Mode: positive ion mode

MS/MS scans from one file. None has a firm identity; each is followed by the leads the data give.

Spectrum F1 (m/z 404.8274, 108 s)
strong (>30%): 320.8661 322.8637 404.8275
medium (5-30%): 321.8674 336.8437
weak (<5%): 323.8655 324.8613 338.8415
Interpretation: Reads as inorganic or metal-containing ion. Estimated probability 0.65.

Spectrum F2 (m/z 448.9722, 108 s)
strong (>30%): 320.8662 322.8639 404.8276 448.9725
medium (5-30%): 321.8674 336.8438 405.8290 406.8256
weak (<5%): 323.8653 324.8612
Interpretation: Reads as inorganic or metal-containing ion. Estimated probability 0.65.

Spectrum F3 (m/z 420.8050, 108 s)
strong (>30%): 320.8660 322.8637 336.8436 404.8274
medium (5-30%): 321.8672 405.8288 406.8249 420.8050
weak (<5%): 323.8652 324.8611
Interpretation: Reads as inorganic or metal-containing ion. Estimated probability 0.65.

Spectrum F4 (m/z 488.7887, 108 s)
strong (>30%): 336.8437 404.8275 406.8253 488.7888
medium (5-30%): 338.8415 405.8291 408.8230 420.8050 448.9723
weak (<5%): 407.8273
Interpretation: Reads as inorganic or metal-containing ion. Estimated probability 0.65.

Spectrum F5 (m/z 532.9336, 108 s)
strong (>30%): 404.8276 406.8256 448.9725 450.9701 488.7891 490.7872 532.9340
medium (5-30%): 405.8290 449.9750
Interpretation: Reads as inorganic or metal-containing ion. Estimated probability 0.65.

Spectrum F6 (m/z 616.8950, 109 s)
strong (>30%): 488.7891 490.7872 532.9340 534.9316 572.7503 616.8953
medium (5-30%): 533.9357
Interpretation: Reads as inorganic or metal-containing ion. Estimated probability 0.65.

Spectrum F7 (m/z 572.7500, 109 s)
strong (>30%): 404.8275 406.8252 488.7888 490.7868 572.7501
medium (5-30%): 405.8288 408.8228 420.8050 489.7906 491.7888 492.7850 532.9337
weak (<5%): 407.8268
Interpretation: Reads as inorganic or metal-containing ion. Estimated probability 0.65.

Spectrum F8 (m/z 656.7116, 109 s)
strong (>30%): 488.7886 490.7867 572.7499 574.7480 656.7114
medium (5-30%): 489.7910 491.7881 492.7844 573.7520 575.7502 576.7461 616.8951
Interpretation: Reads as inorganic or metal-containing ion. Estimated probability 0.65.

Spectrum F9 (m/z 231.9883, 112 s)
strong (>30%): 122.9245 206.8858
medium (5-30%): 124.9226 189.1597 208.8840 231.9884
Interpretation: Reads as inorganic or metal-containing ion. Estimated probability 0.80.

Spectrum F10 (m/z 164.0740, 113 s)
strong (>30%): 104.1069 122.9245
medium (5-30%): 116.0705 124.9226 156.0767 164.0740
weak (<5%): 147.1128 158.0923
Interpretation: Composition C6H14NO2S+; not identified further. A better scan would help confirm this. Some main peaks are unassigned, so the spectrum may be mixed.

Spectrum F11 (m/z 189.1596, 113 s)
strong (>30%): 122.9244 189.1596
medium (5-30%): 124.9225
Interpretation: Tentative composition C9H21N2O2+. Some main peaks are unassigned, so the spectrum may be mixed.

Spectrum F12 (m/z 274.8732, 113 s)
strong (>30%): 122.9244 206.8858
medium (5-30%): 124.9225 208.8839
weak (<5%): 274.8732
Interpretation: Reads as inorganic or metal-containing ion. Estimated probability 0.80.

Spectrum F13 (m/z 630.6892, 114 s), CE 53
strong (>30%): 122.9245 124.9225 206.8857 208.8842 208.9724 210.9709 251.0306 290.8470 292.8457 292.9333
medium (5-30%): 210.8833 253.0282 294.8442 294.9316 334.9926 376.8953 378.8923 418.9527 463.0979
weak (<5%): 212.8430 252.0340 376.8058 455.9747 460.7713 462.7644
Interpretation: Reads as inorganic or metal-containing ion. Estimated probability 0.80.

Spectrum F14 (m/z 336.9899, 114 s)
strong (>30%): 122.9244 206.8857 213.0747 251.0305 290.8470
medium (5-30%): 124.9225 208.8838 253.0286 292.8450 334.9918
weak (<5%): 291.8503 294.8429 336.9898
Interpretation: Reads as inorganic or metal-containing ion. Estimated probability 0.65.

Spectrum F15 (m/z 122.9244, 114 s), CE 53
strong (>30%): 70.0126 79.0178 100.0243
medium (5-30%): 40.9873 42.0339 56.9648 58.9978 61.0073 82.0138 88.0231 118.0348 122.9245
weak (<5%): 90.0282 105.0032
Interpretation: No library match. No formula scored well.

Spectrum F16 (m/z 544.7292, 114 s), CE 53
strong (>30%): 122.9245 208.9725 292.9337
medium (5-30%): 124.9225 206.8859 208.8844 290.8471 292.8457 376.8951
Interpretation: Reads as inorganic or metal-containing ion. Estimated probability 0.80.
